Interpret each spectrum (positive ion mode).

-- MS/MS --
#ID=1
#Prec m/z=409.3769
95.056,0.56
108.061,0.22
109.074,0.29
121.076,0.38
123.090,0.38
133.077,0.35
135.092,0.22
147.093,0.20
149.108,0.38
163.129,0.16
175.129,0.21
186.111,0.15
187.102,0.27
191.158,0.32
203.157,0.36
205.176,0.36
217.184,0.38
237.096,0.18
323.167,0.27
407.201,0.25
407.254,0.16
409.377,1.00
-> Small ions: 135.092 C8H11N2+, 121.076 C7H9N2+. Retention 592 s.

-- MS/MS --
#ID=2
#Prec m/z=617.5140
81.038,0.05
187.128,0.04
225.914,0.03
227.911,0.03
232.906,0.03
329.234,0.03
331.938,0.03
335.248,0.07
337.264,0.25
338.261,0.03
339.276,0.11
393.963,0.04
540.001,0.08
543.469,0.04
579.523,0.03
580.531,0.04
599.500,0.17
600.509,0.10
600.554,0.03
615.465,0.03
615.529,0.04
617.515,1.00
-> Mass differences fit H2O to 599.500. Candidate ion formulas, none certain: C34H69N2O7+, score 0.54. The first would be C34H68N2O7 as [M+H]+. If C34H69N2O7+: fragment formulas: 599.500 C34H67N2O6+, 337.264 C23H33N2+, 335.248 C23H31N2+, 329.234 C18H33O5+. Retention 592 s.

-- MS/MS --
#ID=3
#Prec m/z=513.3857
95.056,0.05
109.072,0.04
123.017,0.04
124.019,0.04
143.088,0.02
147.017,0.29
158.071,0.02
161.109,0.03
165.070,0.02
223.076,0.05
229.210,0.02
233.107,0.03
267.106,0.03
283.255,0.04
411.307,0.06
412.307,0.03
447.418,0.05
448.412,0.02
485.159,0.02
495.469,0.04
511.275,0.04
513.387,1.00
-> Small ions: 158.071 C9H8N3+. Retention 593 s.

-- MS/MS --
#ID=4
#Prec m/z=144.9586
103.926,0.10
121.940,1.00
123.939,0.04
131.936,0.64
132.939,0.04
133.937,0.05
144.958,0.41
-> Likely inorganic or metal-containing ion. Confidence 0.80. Retention 594 s.

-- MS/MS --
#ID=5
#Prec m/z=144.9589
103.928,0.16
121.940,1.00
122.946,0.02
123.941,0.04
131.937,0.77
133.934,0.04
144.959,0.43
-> Likely inorganic or metal-containing ion. Confidence 0.80. Retention 594 s.

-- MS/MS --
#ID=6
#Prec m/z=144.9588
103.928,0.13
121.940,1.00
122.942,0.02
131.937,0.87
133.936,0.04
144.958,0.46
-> Likely inorganic or metal-containing ion. Confidence 0.80. Retention 595 s.

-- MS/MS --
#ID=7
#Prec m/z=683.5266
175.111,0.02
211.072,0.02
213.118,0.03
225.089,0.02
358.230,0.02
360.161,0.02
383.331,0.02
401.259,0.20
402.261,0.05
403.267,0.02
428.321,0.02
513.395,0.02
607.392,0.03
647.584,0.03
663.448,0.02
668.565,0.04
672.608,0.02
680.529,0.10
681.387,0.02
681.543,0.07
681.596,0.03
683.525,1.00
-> Unknown. Retention 595 s.

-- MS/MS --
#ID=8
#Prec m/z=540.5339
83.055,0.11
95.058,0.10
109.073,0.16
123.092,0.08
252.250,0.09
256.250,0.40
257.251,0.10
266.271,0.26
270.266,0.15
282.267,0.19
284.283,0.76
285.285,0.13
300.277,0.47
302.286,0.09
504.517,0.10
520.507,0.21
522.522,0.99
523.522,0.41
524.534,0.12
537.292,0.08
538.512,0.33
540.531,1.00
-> Mass differences fit H2O to 522.522. Small ions: 123.092 C7H11N2+. Retention 596 s.

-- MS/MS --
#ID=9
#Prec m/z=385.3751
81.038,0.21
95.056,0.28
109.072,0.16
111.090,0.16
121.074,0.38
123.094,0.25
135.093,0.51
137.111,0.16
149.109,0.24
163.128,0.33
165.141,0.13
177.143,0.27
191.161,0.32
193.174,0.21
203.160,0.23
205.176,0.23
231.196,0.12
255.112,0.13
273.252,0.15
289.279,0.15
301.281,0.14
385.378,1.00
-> Not annotated. Retention 596 s.

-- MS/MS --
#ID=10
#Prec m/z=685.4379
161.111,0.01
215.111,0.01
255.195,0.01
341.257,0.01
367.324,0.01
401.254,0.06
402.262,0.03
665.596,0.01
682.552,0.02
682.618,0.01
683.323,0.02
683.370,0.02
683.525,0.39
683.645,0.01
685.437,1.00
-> Composition C42H63NaO4P+; not identified further. Another ion of the same compound would help confirm this. Retention 597 s.

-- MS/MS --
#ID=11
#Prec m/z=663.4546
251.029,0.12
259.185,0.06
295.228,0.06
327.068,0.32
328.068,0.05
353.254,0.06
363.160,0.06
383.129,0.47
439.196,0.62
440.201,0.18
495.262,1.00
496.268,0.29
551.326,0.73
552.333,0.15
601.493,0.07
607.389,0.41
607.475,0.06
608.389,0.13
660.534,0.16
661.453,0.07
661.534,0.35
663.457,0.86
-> Ion formula probably C42H64O4P+. Retention 597 s.

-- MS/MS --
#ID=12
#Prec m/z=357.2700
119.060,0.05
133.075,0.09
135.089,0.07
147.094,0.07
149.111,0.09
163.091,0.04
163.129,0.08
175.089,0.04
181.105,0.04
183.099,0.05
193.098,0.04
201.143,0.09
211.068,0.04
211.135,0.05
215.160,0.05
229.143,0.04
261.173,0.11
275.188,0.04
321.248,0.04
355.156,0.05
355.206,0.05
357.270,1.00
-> Mass differences fit 2 H2O to 321.248. Small ions: 133.075 C8H9N2+, 119.060 C7H7N2+. Retention 597 s.

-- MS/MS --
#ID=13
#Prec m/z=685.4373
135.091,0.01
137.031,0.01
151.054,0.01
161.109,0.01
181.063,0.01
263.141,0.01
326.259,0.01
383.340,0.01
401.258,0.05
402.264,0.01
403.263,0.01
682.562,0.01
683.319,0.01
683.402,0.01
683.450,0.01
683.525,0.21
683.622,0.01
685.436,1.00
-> Composition C42H63NaO4P+; not identified further. Another ion of the same compound would help confirm this. Retention 597 s.

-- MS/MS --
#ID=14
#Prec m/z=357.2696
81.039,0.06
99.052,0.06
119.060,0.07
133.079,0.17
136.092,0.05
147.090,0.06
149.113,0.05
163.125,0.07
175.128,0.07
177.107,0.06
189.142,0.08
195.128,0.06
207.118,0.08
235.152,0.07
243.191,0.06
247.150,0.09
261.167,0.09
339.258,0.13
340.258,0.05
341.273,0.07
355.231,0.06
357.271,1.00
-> Mass differences fit H2O to 339.258. Small ions: 119.060 C7H7N2+. Retention 598 s.

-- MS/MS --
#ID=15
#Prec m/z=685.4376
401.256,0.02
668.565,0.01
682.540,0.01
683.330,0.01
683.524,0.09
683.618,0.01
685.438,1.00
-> Composition C42H63NaO4P+; not identified further. Another ion of the same compound would help confirm this. Retention 598 s.

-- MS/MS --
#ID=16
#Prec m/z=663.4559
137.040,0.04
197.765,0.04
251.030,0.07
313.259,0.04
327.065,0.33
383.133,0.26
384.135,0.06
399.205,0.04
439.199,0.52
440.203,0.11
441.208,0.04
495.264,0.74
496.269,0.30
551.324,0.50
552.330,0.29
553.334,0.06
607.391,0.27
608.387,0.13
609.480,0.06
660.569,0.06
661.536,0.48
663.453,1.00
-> Composition C42H64O4P+; not identified further. This scan alone may not settle the call. Retention 598 s.

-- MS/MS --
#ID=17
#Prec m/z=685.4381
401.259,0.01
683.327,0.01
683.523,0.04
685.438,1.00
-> Composition C42H63NaO4P+; not identified further. Another ion of the same compound would help confirm this. Retention 599 s.

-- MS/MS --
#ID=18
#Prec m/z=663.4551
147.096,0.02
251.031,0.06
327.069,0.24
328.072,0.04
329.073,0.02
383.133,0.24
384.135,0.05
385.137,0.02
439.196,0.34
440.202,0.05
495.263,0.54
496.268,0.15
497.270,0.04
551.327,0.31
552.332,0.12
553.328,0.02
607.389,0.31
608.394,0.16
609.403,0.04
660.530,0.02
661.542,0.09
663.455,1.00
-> Composition C42H64O4P+; not identified further. This scan alone may not settle the call. Retention 600 s.

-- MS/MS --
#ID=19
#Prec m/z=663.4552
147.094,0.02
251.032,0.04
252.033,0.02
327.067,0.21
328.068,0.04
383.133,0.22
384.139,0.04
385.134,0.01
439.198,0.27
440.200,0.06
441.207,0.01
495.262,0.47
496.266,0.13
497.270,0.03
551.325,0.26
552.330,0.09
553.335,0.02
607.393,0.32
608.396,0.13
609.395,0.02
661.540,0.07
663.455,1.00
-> Composition C42H64O4P+; not identified further. This scan alone may not settle the call. Retention 600 s.

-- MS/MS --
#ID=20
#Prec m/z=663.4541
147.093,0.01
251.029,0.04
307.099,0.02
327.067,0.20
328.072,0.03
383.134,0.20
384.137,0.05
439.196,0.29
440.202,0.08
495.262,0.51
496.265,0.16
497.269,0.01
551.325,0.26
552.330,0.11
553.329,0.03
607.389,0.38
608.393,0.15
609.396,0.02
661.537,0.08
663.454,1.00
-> Composition C42H64O4P+; not identified further. This scan alone may not settle the call. Retention 601 s.

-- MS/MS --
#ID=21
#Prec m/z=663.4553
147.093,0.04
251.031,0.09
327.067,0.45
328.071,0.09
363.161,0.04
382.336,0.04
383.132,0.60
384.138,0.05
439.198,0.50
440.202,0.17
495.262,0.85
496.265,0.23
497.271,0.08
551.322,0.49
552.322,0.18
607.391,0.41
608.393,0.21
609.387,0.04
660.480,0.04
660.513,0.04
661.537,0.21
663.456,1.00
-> C42H64O4P+; most likely C42H63O4P as [M+H]+. No structure assigned. Retention 602 s.

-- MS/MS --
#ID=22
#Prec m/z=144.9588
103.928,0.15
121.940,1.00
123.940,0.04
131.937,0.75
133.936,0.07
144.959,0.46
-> Likely inorganic or metal-containing ion. Confidence 0.80. Retention 602 s.

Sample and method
Species: Homo sapiens
Acquired on: maXis
Treatment: storage in 100% ethanol
Material: feces on swab
Data set: 20200205 FecalKit LCMS Evaluation
